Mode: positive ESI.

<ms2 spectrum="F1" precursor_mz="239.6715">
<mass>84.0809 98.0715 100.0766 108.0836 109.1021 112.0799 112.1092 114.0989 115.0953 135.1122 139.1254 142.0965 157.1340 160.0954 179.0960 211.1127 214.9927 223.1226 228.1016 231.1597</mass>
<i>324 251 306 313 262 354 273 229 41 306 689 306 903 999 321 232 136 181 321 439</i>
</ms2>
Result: No confident formula. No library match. RT = 199 s

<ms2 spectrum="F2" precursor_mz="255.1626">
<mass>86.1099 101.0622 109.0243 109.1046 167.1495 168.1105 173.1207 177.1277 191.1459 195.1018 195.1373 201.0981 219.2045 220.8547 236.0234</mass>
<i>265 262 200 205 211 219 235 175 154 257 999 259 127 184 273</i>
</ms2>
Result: Precursor loses CH2O2 + H2O to 191.1459, C6H10O4 to 109.1046. Tentative formulas, best first: C14H23O4+, score 0.10. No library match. RT = 261 s

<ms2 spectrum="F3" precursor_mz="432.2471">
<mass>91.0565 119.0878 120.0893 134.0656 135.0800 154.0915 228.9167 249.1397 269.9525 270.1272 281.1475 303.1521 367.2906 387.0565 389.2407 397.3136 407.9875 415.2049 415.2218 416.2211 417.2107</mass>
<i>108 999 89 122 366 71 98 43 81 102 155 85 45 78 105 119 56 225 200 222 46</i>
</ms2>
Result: Precursor loses NH3 to 415.2218, HNCO to 389.2407. No confident formula. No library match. RT = 308 s

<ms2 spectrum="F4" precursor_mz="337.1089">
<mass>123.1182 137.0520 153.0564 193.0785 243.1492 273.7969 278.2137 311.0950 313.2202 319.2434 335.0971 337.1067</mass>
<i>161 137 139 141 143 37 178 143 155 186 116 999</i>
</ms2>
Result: Ion formula C18H18NaO5+; adduct and structure open. This ion alone may not settle the call. RT = 315 s

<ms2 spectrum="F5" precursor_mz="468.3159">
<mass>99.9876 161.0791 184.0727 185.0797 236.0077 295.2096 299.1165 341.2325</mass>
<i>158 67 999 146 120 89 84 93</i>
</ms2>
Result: Tentative composition C22H47NO7P+. Class: Glycerophospholipids. This scan alone may not settle the call. RT = 316 s.
Peaks:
184.0727 = C5H15NO4P+
185.0797 = C9H13O4+

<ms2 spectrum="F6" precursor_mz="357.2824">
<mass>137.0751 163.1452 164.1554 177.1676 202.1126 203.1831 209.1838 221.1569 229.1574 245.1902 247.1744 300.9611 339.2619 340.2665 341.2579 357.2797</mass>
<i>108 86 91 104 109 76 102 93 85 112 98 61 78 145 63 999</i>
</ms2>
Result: Tentative composition C24H37O2+. This ion alone may not settle the call. RT = 320 s

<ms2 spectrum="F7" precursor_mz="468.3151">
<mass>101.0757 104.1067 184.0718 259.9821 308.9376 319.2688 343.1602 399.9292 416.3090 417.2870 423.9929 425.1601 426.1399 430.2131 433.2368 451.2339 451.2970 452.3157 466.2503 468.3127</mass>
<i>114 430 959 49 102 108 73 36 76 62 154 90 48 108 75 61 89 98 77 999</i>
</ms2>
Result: Tentative composition C22H47NO7P+. RT = 324 s.
Peaks:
104.1067 = C5H14NO+
468.3127 = C22H47NO7P+ (precursor)

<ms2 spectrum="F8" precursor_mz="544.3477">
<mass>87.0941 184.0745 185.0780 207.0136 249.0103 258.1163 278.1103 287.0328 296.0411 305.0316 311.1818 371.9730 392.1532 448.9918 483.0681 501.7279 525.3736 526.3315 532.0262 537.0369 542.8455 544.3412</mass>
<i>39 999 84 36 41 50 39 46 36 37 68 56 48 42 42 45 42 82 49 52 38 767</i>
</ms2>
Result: Ion C28H51NO7P+, likely [M+H]+ of C28H50NO7P; structure open. Class: Glycerophospholipids. RT = 339 s.
Peaks:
258.1163 = C15H16NO3+
311.1818 = C17H28O3P+
526.3315 = C28H49NO6P+ (H2O lost)
544.3412 = C28H51NO7P+ (precursor)

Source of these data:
Source: Homo sapiens
Instrument: maXis
Preparation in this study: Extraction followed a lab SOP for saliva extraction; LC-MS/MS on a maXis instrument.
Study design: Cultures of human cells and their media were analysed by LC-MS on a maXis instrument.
Method: maXis
Material: cell culture
Project: Human cell cultures
